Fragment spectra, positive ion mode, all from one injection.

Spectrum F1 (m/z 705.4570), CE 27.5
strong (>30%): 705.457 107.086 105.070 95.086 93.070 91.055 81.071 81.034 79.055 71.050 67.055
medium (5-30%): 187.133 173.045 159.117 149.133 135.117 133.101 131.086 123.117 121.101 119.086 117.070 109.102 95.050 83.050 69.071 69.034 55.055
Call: Small ions: 173.045 C7H9O5+, 159.117 C12H15+, 149.133 C11H17+, 135.117 C10H15+, 133.101 C10H13+, 131.086 C10H11+, 123.117 C9H15+, 121.101 C9H13+, 119.086 C9H11+, 117.070 C9H9+, 109.102 C8H13+, 107.086 C8H11+, 105.070 C8H9+, 95.086 C7H11+, 95.050 C6H7O+, 93.070 C7H9+. No formula scored well. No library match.

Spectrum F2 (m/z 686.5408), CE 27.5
strong (>30%): 133.086 [C6H13O3+] 89.060 [C4H9O2+] 71.086 [C5H11+] 57.071 [C4H9+]
medium (5-30%): 299.294 [C19H39O2+] 177.112 [C8H17O4+] 117.091 [C6H13O2+] 87.045 [C4H7O2+] 85.102 [C6H13+] 73.065 [C4H9O+] 69.071 [C5H9+]
weak (<5%): 343.322 130.086 107.071 [C4H11O3+] 97.101 [C7H13+] 83.086 [C6H11+]
Call: [M+NH4]+ of C35H72O11; a weak lead is CCCCCCCCCCCCCCCOCCOCCOCCOCCOCCOCCOCCOCCOCCOCCO or something close to it. Class: Organooxygen compounds. (p = 0.52).
Possible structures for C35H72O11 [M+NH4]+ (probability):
  CCCCCCCCCCCCCCCOCCOCCOCCOCCOCCOCCOCCOCCOCCOCCO (40%)
  other (60%)

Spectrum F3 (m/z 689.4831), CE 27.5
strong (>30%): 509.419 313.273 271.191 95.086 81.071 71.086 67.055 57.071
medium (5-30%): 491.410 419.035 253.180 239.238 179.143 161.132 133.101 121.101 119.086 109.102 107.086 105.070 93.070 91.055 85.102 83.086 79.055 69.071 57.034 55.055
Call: Small ions: 161.132 C12H17+, 133.101 C10H13+, 121.101 C9H13+, 119.086 C9H11+, 109.102 C8H13+, 107.086 C8H11+, 105.070 C8H9+, 95.086 C7H11+, 93.070 C7H9+, 91.055 C7H7+. Possible markers: 91.055 (benzyl or tropylium). No formula scored well. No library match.

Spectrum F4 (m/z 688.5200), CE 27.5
strong (>30%): 133.086 [C6H13O3+] 89.060 [C4H9O2+] 57.071 [C4H9+]
medium (5-30%): 257.248 [C16H33O2+] 177.112 [C8H17O4+] 117.091 [C6H13O2+] 87.045 [C4H7O2+] 85.102 [C6H13+] 73.066 [C4H9O+] 71.086 [C5H11+]
weak (<5%): 301.273 [C18H37O3+] 169.195 [C12H25+] 130.086 107.071 [C4H11O3+] 97.102 [C7H13+]
Call: [M+NH4]+ of C34H70O12; a weak lead is CCCCCCCCCCCCOCCOCCOCCOCCOCCOCCOCCOCCOCCOCCOCCO or something close to it. Class: Organooxygen compounds. (p = 0.56).
Possible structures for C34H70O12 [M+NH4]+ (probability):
  CCCCCCCCCCCCOCCOCCOCCOCCOCCOCCOCCOCCOCCOCCOCCO (56%)
  other (44%)

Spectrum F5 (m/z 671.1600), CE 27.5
strong (>30%): 303.050 [C15H11O7+] 207.065 [C11H11O4+] 175.039 [C10H7O3+]
medium (5-30%): 351.107 [C17H19O8+] 147.044 [C9H7O2+] 137.023 [C7H5O3+] 119.049 [C8H7O+] 91.055 [C7H7+]
weak (<5%): 369.118 [C17H21O9+] 81.034 [C5H5O+]
Call: [M+H]+ of C32H30O16; a weak lead is COc1cc(C=CC(=O)OCC2OC(Oc3c(-c4ccc(O)c(O)c4)oc4cc(O)cc(O)c4c3=O)C(O)C(O)C2O)cc(OC)c1O or something close to it. Class: Flavonoids. (p = 0.52).
Possible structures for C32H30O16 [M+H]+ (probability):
  COc1cc(C=CC(=O)OCC2OC(Oc3c(-c4ccc(O)c(O)c4)oc4cc(O)cc(O)c4c3=O)C(O)C(O)C2O)cc(OC)c1O (34%)
  COc1cc(C=CC(=O)OCC2OC(Oc3cc(O)c4c(=O)c(O)c(-c5ccc(O)c(O)c5)oc4c3)C(O)C(O)C2O)cc(OC)c1O (in silico) (8%)
  other (58%)

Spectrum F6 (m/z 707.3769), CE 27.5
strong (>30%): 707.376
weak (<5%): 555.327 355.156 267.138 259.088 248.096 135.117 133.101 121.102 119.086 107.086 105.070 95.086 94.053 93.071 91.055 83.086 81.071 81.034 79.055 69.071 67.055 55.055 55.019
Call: Small ions: 135.117 C10H15+, 133.101 C10H13+, 121.102 C9H13+, 119.086 C9H11+, 107.086 C8H11+, 105.070 C8H9+, 95.086 C7H11+, 91.055 C7H7+, 83.086 C6H11+, 81.034 C5H5O+. Possible markers: 91.055 (benzyl or tropylium). No formula scored well. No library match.

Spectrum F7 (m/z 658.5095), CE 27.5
strong (>30%): 133.086 [C6H13O3+] 89.060 [C4H9O2+] 85.102 [C6H13+] 71.086 [C5H11+] 57.071 [C4H9+]
medium (5-30%): 641.484 [C33H69O11+] 459.281 [C20H43O11+] 315.289 [C19H39O3+] 221.138 [C10H21O5+] 177.112 [C8H17O4+] 117.092 [C6H13O2+] 113.133 [C8H17+] 99.117 [C7H15+] 87.045 [C4H7O2+] 73.066 [C4H9O+] 69.071 [C5H9+]
weak (<5%): 658.510 [precursor] 271.263 [C17H35O2+] 127.148 [C9H19+] 111.117 [C8H15+] 70.027
Call: [M+NH4]+ of C33H68O11; a weak lead is C13-Alcohol-10-ethoxylate, CCCCCCCCCCCCCOCCOCCOCCOCCOCCOCCOCCOCCOCCOCCO or something close to it. Class: Organooxygen compounds. (p = 0.53).
Possible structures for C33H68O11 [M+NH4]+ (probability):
  C13-Alcohol-10-ethoxylate, CCCCCCCCCCCCCOCCOCCOCCOCCOCCOCCOCCOCCOCCOCCO (38%)
  CC(C)CCCCCCCCCCOCCOCCOCCOCCOCCOCCOCCOCCOCCOCCO (4%)
  other (58%)

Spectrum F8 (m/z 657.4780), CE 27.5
strong (>30%): 133.086 [C6H13O3+] 89.060 [C4H9O2+] 57.071 [C4H9+]
medium (5-30%): 177.112 [C8H17O4+] 117.092 [C6H13O2+] 107.071 [C4H11O3+] 87.045 [C4H7O2+] 85.102 [C6H13+] 73.066 [C4H9O+] 71.086 [C5H11+]
weak (<5%): 99.117 [C7H15+]
Call: [M+H]+ of C33H68O12; a weak lead is CCCCCCCCCCCOCCOCCOCCOCCOCCOCCOCCOCCOCCOCCOCCO or something close to it. Class: Organooxygen compounds. (p = 0.64).
Possible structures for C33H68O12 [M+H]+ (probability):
  CCCCCCCCCCCOCCOCCOCCOCCOCCOCCOCCOCCOCCOCCOCCO (64%)
  other (36%)

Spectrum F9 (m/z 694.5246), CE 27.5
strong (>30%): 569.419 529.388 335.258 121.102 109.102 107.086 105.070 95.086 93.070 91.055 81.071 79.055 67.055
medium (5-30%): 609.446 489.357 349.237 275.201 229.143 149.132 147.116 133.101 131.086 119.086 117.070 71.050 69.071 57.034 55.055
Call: Small ions: 149.132 C11H17+, 133.101 C10H13+, 131.086 C10H11+, 121.102 C9H13+, 119.086 C9H11+, 117.070 C9H9+, 109.102 C8H13+, 107.086 C8H11+, 105.070 C8H9+, 93.070 C7H9+, 91.055 C7H7+. Possible markers: 91.055 (benzyl or tropylium). No formula scored well. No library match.

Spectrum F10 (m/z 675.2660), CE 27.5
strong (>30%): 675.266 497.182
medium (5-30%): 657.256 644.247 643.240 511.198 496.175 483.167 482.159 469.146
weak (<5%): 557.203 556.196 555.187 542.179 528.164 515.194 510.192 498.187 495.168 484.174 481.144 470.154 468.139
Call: Precursor loses H2O to 657.256, CH4O to 643.240. Formula candidates: C32H40FN4O11+, score 0.78; C35H39N4O10+, score 0.21. Top candidate: [M+H]+ of C32H39FN4O11. Assuming C32H40FN4O11+: main product ions: 657.256 C32H38FN4O10+, 643.240 C31H36FN4O10+, 542.179 C23H29FN3O11+, 528.164 C22H27FN3O11+, 496.175 C30H26NO6+, 484.174 C21H27FN3O9+, 481.144 C30H22FO5+, 468.139 C23H22N3O8+. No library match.

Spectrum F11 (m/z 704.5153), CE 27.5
strong (>30%): 133.086 [C6H13O3+] 89.060 [C4H9O2+]
medium (5-30%): 273.243 [C16H33O3+] 229.216 [C14H29O2+] 185.190 [C12H25O+] 177.112 [C8H17O4+] 117.091 [C6H13O2+] 107.071 [C4H11O3+] 87.045 [C4H7O2+] 85.102 [C6H13+] 73.066 [C4H9O+] 71.086 [C5H11+] 57.071 [C4H9+]
weak (<5%): 141.164 [C10H21+] 83.086 [C6H11+]
Call: [M+NH4]+ of C34H70O13; a weak lead is CCCCCCCCCCOCCOCCOCCOCCOCCOCCOCCOCCOCCOCCOCCOCCO or something close to it. Class: Organooxygen compounds. (p = 0.56).
Possible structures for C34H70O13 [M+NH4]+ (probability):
  CCCCCCCCCCOCCOCCOCCOCCOCCOCCOCCOCCOCCOCCOCCOCCO (56%)
  other (44%)

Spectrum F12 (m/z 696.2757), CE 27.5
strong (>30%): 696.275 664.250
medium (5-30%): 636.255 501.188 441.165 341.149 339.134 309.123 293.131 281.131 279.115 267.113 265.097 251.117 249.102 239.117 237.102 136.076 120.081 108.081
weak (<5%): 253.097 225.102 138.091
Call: Precursor loses CH4O to 664.250, C2H4O2 to 636.255. Small ions: 136.076 C8H10NO+, 120.081 C8H10N+, 108.081 C7H10N+. No formula scored well. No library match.

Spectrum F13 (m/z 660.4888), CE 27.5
strong (>30%): 133.086 [C6H13O3+] 89.060 [C4H9O2+]
medium (5-30%): 229.216 [C14H29O2+] 185.190 [C12H25O+] 177.112 [C8H17O4+] 117.091 [C6H13O2+] 87.045 [C4H7O2+] 85.102 [C6H13+] 73.065 [C4H9O+] 71.086 [C5H11+] 57.071 [C4H9+]
weak (<5%): 273.242 [C16H33O3+] 141.164 [C10H21+] 107.071 [C4H11O3+]
Call: [M+NH4]+ of C32H66O12; a weak lead is CCCCCCCCCCOCCOCCOCCOCCOCCOCCOCCOCCOCCOCCOCCO or something close to it. Class: Organooxygen compounds. (p = 0.61).
Possible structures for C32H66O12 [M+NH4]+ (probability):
  CCCCCCCCCCOCCOCCOCCOCCOCCOCCOCCOCCOCCOCCOCCO (61%)
  other (39%)

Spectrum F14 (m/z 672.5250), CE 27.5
strong (>30%): 133.086 [C6H13O3+] 89.060 [C4H9O2+] 71.086 [C5H11+] 57.071 [C4H9+]
medium (5-30%): 285.278 177.112 [C8H17O4+] 117.091 [C6H13O2+] 107.071 [C4H11O3+] 97.102 [C7H13+] 87.045 [C4H7O2+] 85.102 [C6H13+] 73.065 [C4H9O+] 69.071 [C5H9+]
weak (<5%): 655.498 [C34H71O11+] 329.304 221.138 [C10H21O5+] 83.086 [C6H11+]
Call: [M+NH4]+ of C34H70O11; a weak lead is CCCCCCCCCCCCCCOCCOCCOCCOCCOCCOCCOCCOCCOCCOCCO or something close to it. Class: Organooxygen compounds. (p = 0.59).
Possible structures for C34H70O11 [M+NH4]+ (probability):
  CCCCCCCCCCCCCCOCCOCCOCCOCCOCCOCCOCCOCCOCCOCCO (59%)
  other (41%)

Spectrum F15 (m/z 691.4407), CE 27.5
strong (>30%): 105.070 [C8H9+] 95.086 [C7H11+] 93.070 [C7H9+] 91.055 [C7H7+] 81.071 [C6H9+] 81.034 [C5H5O+] 79.055 [C6H7+] 67.055 [C5H7+]
medium (5-30%): 691.438 [precursor] 529.387 503.374 [C31H51O5+] 335.258 [C21H35O3+] 173.045 [C7H9O5+] 159.117 [C12H15+] 149.133 [C11H17+] 135.117 [C10H15+] 133.101 [C10H13+] 131.086 [C10H11+] 121.101 [C9H13+] 119.086 [C9H11+] 109.101 [C8H13+] 109.029 [C6H5O2+] 107.086 [C8H11+] 97.029 [C5H5O2+] 83.050 [C5H7O+] 69.071 [C5H9+] 69.034 [C4H5O+] 55.055 [C4H7+]
Call: Ion formula probably C39H63O10+. (p = 0.56).

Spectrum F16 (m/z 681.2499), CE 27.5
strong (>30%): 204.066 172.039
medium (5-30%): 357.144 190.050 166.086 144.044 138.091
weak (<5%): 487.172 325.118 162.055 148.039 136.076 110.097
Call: Precursor loses C12H20O10 to 357.144. Formula candidates: C31H41N2O15+, score 0.57. Assuming C31H41N2O15+: fragment formulas: 487.172 C24H27N2O9+, 357.144 C19H21N2O5+, 325.118 C18H17N2O4+, 204.066 C11H10NO3+, 190.050 C10H8NO3+, 172.039 C10H6NO2+, 166.086 C9H12NO2+, 162.055 C9H8NO2+, 148.039 C8H6NO2+, 144.044 C9H6NO+, 138.091 C8H12NO+, 136.076 C8H10NO+, 110.097 C7H12N+. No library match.

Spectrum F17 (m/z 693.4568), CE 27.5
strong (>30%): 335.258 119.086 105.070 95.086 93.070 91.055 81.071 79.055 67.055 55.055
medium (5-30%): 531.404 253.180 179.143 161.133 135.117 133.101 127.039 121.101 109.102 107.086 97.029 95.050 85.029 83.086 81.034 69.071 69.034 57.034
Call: Precursor loses C6H10O5 to 531.404. Small ions: 161.133 C12H17+, 135.117 C10H15+, 133.101 C10H13+, 127.039 C6H7O3+, 121.101 C9H13+, 119.086 C9H11+, 109.102 C8H13+, 107.086 C8H11+, 105.070 C8H9+, 97.029 C5H5O2+, 95.086 C7H11+, 95.050 C6H7O+. No formula scored well. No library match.

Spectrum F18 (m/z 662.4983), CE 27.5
strong (>30%): 349.235 335.258 [C21H35O3+] 275.200 [C18H27O2+] 119.086 [C9H11+] 109.101 [C8H13+] 107.086 [C8H11+] 105.070 [C8H9+] 95.086 [C7H11+] 93.070 [C7H9+] 91.055 [C7H7+] 81.071 [C6H9+] 79.055 [C6H7+] 69.071 [C5H9+] 67.055 [C5H7+] 55.055 [C4H7+]
medium (5-30%): 609.446 489.355 159.116 [C12H15+] 147.116 [C11H15+] 145.101 [C11H13+] 135.117 [C10H15+] 133.101 [C10H13+] 131.085 [C10H11+] 121.101 [C9H13+] 87.045 [C4H7O2+] 83.086 [C6H11+] 70.039 70.035
Call: Ion formula probably C39H68NO7+. (p = 0.59).

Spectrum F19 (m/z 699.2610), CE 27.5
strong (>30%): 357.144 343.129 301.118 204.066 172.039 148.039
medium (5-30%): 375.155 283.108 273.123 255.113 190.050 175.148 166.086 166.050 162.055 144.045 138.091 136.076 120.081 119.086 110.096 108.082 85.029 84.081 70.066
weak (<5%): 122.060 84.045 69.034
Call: Small ions: 138.091 C8H12NO+, 136.076 C8H10NO+, 120.081 C8H10N+, 119.086 C9H11+, 110.096 C7H12N+, 85.029 C4H5O2+. Formula candidates: C31H43N2O16+, score 0.14. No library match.

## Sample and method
Organism listed for the study: Hemerocallis fulva
Acquired on: Q Exactive
Dataset: Reference metabolome of Hemerocallis fulva, several tissues, redundant spectra removed
